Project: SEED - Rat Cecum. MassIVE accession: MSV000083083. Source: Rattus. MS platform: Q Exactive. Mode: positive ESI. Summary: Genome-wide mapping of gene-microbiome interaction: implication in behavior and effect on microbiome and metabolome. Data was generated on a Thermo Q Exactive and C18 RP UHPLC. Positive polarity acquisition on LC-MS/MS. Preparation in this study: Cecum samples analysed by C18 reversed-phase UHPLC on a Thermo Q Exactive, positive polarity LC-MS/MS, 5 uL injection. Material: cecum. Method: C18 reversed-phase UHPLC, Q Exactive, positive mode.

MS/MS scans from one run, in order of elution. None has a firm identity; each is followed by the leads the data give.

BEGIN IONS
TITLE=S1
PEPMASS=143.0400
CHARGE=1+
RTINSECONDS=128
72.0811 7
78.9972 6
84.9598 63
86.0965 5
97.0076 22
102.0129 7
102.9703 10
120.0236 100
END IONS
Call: No annotation.

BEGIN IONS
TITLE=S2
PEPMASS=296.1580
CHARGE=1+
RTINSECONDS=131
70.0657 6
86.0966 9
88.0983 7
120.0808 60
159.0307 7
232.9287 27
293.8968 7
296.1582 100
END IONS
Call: Low-mass fragments fit 86.0966 C5H12N+, 70.0657 C4H8N+.

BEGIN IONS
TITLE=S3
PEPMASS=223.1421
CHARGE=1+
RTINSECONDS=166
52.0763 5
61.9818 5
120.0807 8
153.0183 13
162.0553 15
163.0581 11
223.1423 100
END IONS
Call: Best ion formula, uncertain: C10H20N2NaO2+. Another ion of the same compound would help confirm this.

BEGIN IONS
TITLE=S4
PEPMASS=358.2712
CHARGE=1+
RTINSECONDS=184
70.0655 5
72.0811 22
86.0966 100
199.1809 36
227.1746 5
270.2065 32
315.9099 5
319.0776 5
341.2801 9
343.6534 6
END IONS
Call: Ion C18H36N3O4+, likely [M+H]+ of C18H35N3O4; structure open.
Fragment ions: 70.0655 C4H8N+; 72.0811 C4H10N+; 86.0966 C5H12N+; 199.1809 C11H23N2O+ (loss of C7H13NO3); 227.1746 C12H23N2O2+ (loss of C6H13NO2); 270.2065 C15H28NO3+ (loss of C3H8N2O)
Structure candidates for C18H35N3O4 [M+H]+, most likely first: Leu-leu-leu, CC(C)CC(N)C(=O)NC(CC(C)C)C(=O)NC(CC(C)C)C(=O)O 0.15; Ile-Ile-Ile, CCC(C)C(N)C(=O)NC(C(=O)NC(C(=O)O)C(C)CC)C(C)CC 0.04; not listed 0.81

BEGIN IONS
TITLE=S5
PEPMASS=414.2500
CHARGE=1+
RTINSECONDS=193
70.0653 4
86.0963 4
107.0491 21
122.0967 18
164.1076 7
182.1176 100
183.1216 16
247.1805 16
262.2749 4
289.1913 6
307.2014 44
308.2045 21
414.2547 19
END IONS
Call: Low-mass fragments fit 164.1076 C10H14NO+, 122.0967 C8H12N+, 107.0491 C7H7O+.
